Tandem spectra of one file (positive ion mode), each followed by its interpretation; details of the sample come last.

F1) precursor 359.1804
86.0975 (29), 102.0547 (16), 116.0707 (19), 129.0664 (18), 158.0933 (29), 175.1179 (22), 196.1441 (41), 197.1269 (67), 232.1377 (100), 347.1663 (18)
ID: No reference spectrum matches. No formula scored well. Mass differences fit C6H10O5 to 197.1269. Low-mass fragments fit 116.0707 C5H10NO2+, 102.0547 C4H8NO2+, 86.0975 C5H12N+. Often a marker: 86.0975 (leucine or isoleucine immonium); isomers are possible. Retention 130 s.

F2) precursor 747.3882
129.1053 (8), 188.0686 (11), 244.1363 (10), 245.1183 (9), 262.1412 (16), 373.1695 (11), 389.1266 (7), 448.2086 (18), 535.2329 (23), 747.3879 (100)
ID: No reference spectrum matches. No formula scored well. Retention 141 s.

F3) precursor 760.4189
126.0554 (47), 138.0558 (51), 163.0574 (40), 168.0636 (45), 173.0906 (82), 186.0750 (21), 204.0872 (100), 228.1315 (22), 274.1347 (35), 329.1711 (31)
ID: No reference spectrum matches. No formula scored well. Low-mass fragments fit 138.0558 C7H8NO2+, 126.0554 C6H8NO2+. Retention 154 s.

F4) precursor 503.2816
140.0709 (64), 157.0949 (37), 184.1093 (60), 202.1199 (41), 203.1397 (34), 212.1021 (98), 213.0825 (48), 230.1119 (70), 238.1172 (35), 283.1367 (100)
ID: Ion C21H39N6O8+, likely [M+H]+ of C21H38N6O8; structure open. (p = 0.83). Retention 157 s.
Possible structures for C21H38N6O8 [M+H]+ (probability): CC(C)CC(NC(=O)C(C)NC(=O)C(NC(=O)C(N)CCC(N)=O)C(C)O)C(=O)NC(C)C(=O)O (in silico) 13%; none of these 87%
Assigned peaks: 238.1172 = C11H16N3O3+; 230.1119 = C9H16N3O4+; 213.0825 = C4H13N4O6+; 212.1021 = C9H14N3O3+; 203.1397 = C9H19N2O3+; 140.0709 = C7H10NO2+

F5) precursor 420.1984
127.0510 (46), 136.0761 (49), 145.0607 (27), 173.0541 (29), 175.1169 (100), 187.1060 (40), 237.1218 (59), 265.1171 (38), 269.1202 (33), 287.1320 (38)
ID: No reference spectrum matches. No formula scored well. Low-mass fragments fit 173.0541 C6H9N2O4+, 136.0761 C8H10NO+. Often a marker: 136.0761 (tyrosine immonium); isomers are possible. Retention 161 s.

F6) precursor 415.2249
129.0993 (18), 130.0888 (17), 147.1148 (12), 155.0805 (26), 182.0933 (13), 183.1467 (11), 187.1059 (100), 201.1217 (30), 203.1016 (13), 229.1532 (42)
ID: Best ion formula, uncertain: C23H31N2O5+. A better scan would help confirm this. (p = 0.54). Retention 164 s.
Assigned peaks: 229.1532 = C11H21N2O3+; 203.1016 = C8H15N2O4+; 201.1217 = C9H17N2O3+; 187.1059 = C8H15N2O3+; 182.0933 = C10H14O3+•; 155.0805 = C7H11N2O2+

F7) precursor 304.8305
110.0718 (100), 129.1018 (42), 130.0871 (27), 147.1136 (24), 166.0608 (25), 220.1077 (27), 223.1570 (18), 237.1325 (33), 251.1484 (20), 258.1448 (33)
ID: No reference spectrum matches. No formula scored well. Retention 171 s.

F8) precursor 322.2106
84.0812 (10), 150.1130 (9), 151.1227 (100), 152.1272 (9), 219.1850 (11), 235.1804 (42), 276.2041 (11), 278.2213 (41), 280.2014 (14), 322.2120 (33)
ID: Ion C17H28N3O3+, likely [M+H]+ of C17H27N3O3; structure open. A better scan would help confirm this. (p = 0.74). Retention 172 s.
Assigned peaks: 322.2120 = C17H28N3O3+ precursor; 280.2014 = C15H26N3O2+ loss of C2H2O; 278.2213 = C16H28N3O+ loss of CO2; 235.1804 = C14H23N2O+ loss of C3H5NO2; 219.1850 = C14H23N2+; 151.1227 = C9H15N2+; 150.1130 = C6H16NO3+; 84.0812 = C5H10N+

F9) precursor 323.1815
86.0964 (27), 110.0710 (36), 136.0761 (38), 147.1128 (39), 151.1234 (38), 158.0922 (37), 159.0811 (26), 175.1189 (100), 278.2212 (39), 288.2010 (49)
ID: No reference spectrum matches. No formula scored well. Low-mass fragments fit 151.1234 C9H15N2+, 136.0761 C8H10NO+, 86.0964 C5H12N+. Often a marker: 136.0761 (tyrosine immonium), 86.0964 (leucine or isoleucine immonium); isomers are possible. Retention 176 s.

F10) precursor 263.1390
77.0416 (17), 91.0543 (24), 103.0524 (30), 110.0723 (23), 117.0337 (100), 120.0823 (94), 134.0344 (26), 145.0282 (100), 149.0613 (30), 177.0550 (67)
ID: Ion C14H19N2O3+, likely [M+H]+ of C14H18N2O3; structure open. Class: Cinnamic acids and derivatives. (p = 0.87). Retention 177 s.
Possible structures for C14H18N2O3 [M+H]+ (probability): COc1cc(C=CC(=O)N2CCNCC2)ccc1O 33%; none of these 67%
Assigned peaks: 177.0550 = C10H9O3+ loss of C4H10N2; 145.0282 = C9H5O2+; 117.0337 = C8H5O+; 91.0543 = C7H7+

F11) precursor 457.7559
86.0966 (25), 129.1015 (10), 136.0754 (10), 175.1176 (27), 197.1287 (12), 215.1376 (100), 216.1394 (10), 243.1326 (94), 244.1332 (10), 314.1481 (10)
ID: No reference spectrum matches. No formula scored well. Low-mass fragments fit 86.0966 C5H12N+. Often a marker: 86.0966 (leucine or isoleucine immonium); isomers are possible. Retention 186 s.

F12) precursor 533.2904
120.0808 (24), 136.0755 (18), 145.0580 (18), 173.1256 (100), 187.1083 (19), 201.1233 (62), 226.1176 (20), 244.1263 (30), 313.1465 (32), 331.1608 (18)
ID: Ion C22H41N6O9+, likely [M+H]+ of C22H40N6O9; structure open. (p = 0.72). Retention 187 s.
Assigned peaks: 331.1608 = C13H23N4O6+; 244.1263 = C5H18N5O6+; 226.1176 = C10H16N3O3+; 201.1233 = C9H17N2O3+; 187.1083 = C8H15N2O3+; 136.0755 = C8H10NO+

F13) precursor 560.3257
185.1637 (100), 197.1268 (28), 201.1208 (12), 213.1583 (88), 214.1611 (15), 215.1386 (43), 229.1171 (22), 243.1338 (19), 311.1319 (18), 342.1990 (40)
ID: Best ion formula, uncertain: C25H46N5O9+. This spectrum alone may not be enough to confirm it. (p = 0.68). Retention 195 s.
Assigned peaks: 243.1338 = C11H19N2O4+; 229.1171 = C10H17N2O4+; 215.1386 = C10H19N2O3+; 213.1583 = C11H21N2O2+; 185.1637 = C10H21N2O+

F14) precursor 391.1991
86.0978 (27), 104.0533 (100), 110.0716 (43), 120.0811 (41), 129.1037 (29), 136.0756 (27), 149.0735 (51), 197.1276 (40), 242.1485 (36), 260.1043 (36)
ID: Best ion formula, uncertain: C16H31N4O5S+. (p = 0.65). Retention 195 s.
Assigned peaks: 260.1043 = C10H18N3O3S+; 242.1485 = C11H20N3O3+; 197.1276 = C10H17N2O2+; 149.0735 = C5H13N2OS+; 136.0756 = C8H10NO+; 110.0716 = C5H8N3+; 104.0533 = C4H10NS+

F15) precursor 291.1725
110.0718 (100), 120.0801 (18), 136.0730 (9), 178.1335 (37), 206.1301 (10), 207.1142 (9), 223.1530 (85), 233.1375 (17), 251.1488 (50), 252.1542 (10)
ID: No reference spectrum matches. No formula scored well. Retention 195 s.

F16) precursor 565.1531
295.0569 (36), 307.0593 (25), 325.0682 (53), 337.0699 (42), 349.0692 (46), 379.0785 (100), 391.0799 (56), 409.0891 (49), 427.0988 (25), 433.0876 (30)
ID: Ion formula C26H29O14+; adduct and structure open. (p = 1.00). Retention 200 s.
Assigned peaks: 433.0876 = C24H17O8+; 427.0988 = C22H19O9+; 337.0699 = C19H13O6+; 325.0682 = C18H13O6+; 307.0593 = C18H11O5+

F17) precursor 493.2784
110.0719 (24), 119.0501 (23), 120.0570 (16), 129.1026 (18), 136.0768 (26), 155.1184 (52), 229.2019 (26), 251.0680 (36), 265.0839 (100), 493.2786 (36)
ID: Ion C28H37N4O4+, likely [M+H]+ of C28H36N4O4; structure open. A better scan would help confirm this. (p = 0.87). Retention 201 s.
Possible structures for C28H36N4O4 [M+H]+ (probability): O=C1C2c3cc(ccc3OC2c2ccc(O)cc2)C2CC(O)=NCCCN1CCCCNCCCN2 22%; O=C1CC2NCCCNCCCCN(CCCN1)C(=O)C=Cc1ccc(O)c(c1)Oc1ccc2cc1 12%; O=C1CC2NCCCNCCCCN(CCCN1)C(=O)C1c3c(cccc32)OC1c1ccc(O)cc1 12%; none of these 54%
Assigned peaks: 493.2786 = C28H37N4O4+ precursor; 229.2019 = C11H25N4O+; 155.1184 = C8H15N2O+; 129.1026 = C6H13N2O+; 120.0570 = C8H8O+•; 119.0501 = C8H7O+; 110.0719 = C5H8N3+

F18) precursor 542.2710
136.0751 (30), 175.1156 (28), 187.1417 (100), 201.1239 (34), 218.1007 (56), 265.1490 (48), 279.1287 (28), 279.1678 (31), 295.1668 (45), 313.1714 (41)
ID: Ion C25H40N3O10+, likely [M+H]+ of C25H39N3O10; structure open. A better scan would help confirm this. (p = 0.88). Retention 206 s.
Possible structures for C25H39N3O10 [M+H]+ (probability): CC(C)CC(NC(=O)C(NCC(=O)C(O)C(O)C(O)CO)C(C)O)C(=O)NC(Cc1ccccc1)C(=O)O (in silico) 15%; none of these 85%
Assigned peaks: 218.1007 = C9H16NO5+; 201.1239 = C9H17N2O3+; 136.0751 = C8H10NO+

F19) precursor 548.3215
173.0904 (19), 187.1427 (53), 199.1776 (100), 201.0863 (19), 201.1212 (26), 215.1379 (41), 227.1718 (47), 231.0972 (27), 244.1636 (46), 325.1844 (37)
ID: Best ion formula, uncertain: C27H50NO8S+. This spectrum alone may not be enough to confirm it. Much of the strong signal is not assigned to this ion. Retention 211 s.

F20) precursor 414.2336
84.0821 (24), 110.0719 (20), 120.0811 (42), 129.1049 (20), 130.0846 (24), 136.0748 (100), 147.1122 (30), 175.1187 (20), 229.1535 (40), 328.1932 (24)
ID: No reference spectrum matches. No formula scored well. Low-mass fragments fit 147.1122 C6H15N2O2+. Retention 219 s.

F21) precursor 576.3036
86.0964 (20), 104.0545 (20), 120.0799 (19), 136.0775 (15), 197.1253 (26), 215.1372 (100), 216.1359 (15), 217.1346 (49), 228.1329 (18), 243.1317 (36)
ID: Ion C25H46N5O8S+, likely [M+H]+ of C25H45N5O8S; structure open. A better scan would help confirm this. (p = 0.91). Retention 219 s.
Assigned peaks: 228.1329 = C10H18N3O3+; 197.1253 = C5H17N4O4+; 86.0964 = C5H12N+

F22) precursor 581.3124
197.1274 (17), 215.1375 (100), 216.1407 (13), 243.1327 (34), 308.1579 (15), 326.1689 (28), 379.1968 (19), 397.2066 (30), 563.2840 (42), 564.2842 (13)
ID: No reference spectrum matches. Tentative formulas, best first: C32H45N4O4S+ 0.13. Mass differences fit NH3 to 564.2842. Retention 221 s.

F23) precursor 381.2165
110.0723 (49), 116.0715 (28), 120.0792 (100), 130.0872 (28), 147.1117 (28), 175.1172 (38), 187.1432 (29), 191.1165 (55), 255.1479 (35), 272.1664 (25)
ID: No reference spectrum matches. No formula scored well. Low-mass fragments fit 147.1117 C6H15N2O2+, 130.0872 C6H12NO2+, 116.0715 C5H10NO2+. Retention 222 s.

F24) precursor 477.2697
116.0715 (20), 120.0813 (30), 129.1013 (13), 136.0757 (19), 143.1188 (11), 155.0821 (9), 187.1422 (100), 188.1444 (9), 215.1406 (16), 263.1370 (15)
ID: Ion C24H37N4O6+, likely [M+H]+ of C24H36N4O6; structure open. A better scan would help confirm this. (p = 0.74). Retention 226 s.
Possible structures for C24H36N4O6 [M+H]+ (probability): CCC(C)C(NC(=O)C(N)C(C)O)C(=O)NC(Cc1ccccc1)C(=O)N1CCCC1C(=O)O (in silico) 13%; none of these 87%
Assigned peaks: 263.1370 = C14H19N2O3+; 215.1406 = C13H17N3+•; 187.1422 = C9H19N2O2+; 155.0821 = C7H11N2O2+; 143.1188 = C7H15N2O+; 136.0757 = C8H10NO+; 129.1013 = C6H13N2O+; 116.0715 = C5H10NO2+

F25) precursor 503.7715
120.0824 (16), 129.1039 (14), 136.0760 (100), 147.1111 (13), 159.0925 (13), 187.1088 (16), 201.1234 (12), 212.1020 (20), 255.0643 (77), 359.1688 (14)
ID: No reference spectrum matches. No formula scored well. Low-mass fragments fit 136.0760 C8H10NO+. Often a marker: 136.0760 (tyrosine immonium); isomers are possible. Retention 227 s.

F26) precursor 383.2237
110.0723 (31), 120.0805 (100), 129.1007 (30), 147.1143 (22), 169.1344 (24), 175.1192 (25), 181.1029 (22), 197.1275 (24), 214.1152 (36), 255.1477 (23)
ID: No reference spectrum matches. No formula scored well. Low-mass fragments fit 169.1344 C9H17N2O+. Retention 228 s.

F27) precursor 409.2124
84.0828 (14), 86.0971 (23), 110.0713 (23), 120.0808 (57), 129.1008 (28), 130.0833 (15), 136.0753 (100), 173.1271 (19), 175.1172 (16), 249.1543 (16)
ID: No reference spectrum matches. No formula scored well. Low-mass fragments fit 86.0971 C5H12N+. Often a marker: 86.0971 (leucine or isoleucine immonium); isomers are possible. Retention 228 s.

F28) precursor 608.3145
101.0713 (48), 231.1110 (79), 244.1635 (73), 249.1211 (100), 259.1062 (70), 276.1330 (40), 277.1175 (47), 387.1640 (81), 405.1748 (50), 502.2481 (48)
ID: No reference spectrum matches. No formula scored well. Low-mass fragments fit 101.0713 C4H9N2O+. Retention 235 s.

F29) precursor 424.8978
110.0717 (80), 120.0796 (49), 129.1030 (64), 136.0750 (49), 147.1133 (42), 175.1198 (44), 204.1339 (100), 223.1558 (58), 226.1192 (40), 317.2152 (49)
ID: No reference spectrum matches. No formula scored well. Low-mass fragments fit 129.1030 C6H13N2O+. Retention 243 s.

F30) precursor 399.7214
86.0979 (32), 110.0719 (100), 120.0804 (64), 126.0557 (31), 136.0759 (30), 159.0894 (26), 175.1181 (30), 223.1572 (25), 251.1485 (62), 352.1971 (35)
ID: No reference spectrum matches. No formula scored well. Low-mass fragments fit 126.0557 C6H8NO2+. Retention 243 s.

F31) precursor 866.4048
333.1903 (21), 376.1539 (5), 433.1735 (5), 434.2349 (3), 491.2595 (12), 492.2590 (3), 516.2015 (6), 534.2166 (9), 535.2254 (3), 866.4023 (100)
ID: Best ion formula, uncertain: C41H56N9O12+. (p = 0.64). Retention 243 s.

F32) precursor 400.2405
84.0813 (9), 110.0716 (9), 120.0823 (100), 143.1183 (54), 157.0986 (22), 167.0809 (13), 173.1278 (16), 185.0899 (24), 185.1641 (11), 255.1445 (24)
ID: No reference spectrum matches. No formula scored well. Low-mass fragments fit 143.1183 C7H15N2O+, 84.0813 C5H10N+. Retention 248 s.

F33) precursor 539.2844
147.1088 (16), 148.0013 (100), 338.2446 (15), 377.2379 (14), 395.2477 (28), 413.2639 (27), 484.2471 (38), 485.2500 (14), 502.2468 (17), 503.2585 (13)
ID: [M+Na]+ of C26H45NO7S; a weak lead is Taurocholic acid, CC(CCC(=O)NCCS(=O)(=O)O)C1CCC2C3C(O)CC4CC(O)CCC4(C)C3CC(O)C12C or something close to it. What was isolated is the M+1 isotope of that ion. (p = 0.54). Retention 271 s.

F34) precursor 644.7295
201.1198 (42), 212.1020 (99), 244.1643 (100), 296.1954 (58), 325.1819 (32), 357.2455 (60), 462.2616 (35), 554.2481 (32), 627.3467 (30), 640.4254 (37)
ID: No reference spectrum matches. No formula scored well. Retention 276 s.

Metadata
Source: Mus musculus
Mass spectrometer: maXis
Treatment: gavage of Tyrosocholic acid
Extract: methanol-water (7:3)
Material: ileum
Health: healthy
Background: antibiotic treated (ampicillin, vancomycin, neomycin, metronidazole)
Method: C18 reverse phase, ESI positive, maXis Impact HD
Study: Antibiotic Mice All Tissue
